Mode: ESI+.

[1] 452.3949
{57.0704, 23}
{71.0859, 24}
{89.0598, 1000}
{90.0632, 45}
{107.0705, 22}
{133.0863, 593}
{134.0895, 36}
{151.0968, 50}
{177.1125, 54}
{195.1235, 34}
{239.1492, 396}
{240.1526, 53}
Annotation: [M+NH4]+ of C24H50O6; probably CCCCCCCCCCCCCCOCCOCCOCCOCCOCCO or a near isomer. Likely class: Organooxygen compounds. Confidence 0.75. tR 6.6 min.
Candidates for C24H50O6 [M+NH4]+, with the chance of each: 0.75 CCCCCCCCCCCCCCOCCOCCOCCOCCOCCO; 0.25 not listed
Fragment ions: 151.0968 C6H15O4+; 239.1492 C10H23O6+

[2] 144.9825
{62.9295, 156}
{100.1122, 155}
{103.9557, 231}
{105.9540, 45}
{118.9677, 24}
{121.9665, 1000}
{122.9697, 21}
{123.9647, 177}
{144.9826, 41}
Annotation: Reads as inorganic or metal-containing ion. Confidence 0.80. tR 6.6 min.

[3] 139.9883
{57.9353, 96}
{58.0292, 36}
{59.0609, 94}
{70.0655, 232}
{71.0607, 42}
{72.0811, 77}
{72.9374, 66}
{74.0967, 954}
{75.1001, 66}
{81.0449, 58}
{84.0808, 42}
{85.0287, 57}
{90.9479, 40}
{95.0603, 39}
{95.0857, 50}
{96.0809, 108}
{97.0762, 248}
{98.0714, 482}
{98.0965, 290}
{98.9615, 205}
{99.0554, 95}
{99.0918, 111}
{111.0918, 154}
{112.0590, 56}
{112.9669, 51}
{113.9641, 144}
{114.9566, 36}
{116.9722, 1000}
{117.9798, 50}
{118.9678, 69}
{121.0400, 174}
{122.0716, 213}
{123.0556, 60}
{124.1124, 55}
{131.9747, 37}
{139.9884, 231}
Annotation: Reads as inorganic or metal-containing ion. This scan alone may not settle the call. Confidence 0.78. tR 6.6 min.

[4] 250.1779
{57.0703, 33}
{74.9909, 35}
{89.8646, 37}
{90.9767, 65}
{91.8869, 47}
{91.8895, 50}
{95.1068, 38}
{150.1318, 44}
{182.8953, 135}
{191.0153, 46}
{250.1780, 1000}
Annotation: The ion is C13H25NNaO2+. Another ion of the same compound would help confirm this. tR 6.6 min.

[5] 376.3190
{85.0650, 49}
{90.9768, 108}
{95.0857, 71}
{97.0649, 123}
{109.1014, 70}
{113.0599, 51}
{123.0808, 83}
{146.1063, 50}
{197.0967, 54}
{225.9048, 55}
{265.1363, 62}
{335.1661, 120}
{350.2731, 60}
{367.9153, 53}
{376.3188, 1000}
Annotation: Ion formula probably C22H43NNaO2+. Another ion of the same compound would help confirm this. tR 6.6 min.

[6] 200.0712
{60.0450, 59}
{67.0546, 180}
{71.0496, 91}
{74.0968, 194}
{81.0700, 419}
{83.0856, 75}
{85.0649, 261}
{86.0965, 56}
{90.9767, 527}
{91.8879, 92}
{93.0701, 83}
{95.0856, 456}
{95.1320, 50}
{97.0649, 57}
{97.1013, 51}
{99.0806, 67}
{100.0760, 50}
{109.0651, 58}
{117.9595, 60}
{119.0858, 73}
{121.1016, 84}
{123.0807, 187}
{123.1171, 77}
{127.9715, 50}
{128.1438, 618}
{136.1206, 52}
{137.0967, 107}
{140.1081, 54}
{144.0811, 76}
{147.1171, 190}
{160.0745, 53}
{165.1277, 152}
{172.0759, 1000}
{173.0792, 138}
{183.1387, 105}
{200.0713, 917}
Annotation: Ion formula probably C12H10NO2+. This spectrum alone may not be enough to confirm it. tR 6.6 min.

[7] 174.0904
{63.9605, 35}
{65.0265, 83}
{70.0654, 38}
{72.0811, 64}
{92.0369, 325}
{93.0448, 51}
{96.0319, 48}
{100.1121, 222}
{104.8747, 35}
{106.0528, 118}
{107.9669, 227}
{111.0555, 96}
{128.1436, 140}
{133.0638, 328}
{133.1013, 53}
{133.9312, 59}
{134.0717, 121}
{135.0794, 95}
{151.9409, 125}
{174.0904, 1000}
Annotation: By mass alone: 134.0717 C7H8N3+, 100.1121 C6H14N+, 72.0811 C4H10N+, 70.0654 C4H8N+. tR 6.7 min.

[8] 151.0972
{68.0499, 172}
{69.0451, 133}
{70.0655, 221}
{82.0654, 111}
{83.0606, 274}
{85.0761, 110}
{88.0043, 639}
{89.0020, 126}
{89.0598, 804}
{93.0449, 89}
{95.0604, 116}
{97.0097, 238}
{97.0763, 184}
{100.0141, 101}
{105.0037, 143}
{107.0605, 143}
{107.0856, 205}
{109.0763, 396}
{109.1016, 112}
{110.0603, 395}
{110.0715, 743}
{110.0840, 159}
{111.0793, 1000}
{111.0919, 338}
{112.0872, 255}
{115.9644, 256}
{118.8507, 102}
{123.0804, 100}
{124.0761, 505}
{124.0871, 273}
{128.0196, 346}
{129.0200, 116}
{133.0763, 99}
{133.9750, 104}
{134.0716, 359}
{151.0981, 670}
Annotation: Mass differences fit NH3 to 134.0716, HCN to 124.0871. By mass alone: 134.0716 C7H8N3+, 124.0871 C6H10N3+, 123.0804 C8H11O+, 112.0872 C5H10N3+, 110.0715 C5H8N3+, 109.0763 C6H9N2+, 107.0605 C6H7N2+, 97.0763 C5H9N2+, 95.0604 C5H7N2+, 93.0449 C5H5N2+, 89.0598 C4H9O2+, 85.0761 C4H9N2+, 83.0606 C4H7N2+, 82.0654 C5H8N+, 70.0655 C4H8N+, 69.0451 C3H5N2+, 68.0499 C4H6N+. tR 6.7 min.
